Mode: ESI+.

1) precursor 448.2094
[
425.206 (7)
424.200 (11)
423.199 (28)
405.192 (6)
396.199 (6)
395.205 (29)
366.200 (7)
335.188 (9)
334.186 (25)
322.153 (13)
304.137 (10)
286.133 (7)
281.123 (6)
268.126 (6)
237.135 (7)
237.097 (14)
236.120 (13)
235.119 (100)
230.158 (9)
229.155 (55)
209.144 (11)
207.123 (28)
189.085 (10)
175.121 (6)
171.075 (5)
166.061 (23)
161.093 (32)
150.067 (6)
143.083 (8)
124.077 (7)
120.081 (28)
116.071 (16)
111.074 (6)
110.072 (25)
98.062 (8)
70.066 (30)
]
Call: By mass alone: 161.093 C6H13N2O3+, 120.081 C8H10N+, 110.072 C5H8N3+. Commonly read as 120.081 (phenylalanine immonium), 110.072 (histidine immonium), though other structures fit. RT = 217 s

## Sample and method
Organism or sample type: Acinonyx jubatus
Acquired on: maXis
Preparation in this study: Dried stool extracted with 50% methanol, homogenized, centrifuged; UHPLC Kinetex C18 with water/acetonitrile 0.1% formic acid gradient; maXis Q-TOF, positive ESI, data-dependent MS/MS.
This injection: health: healthy; time: day 15 of diet change; material: feces
Data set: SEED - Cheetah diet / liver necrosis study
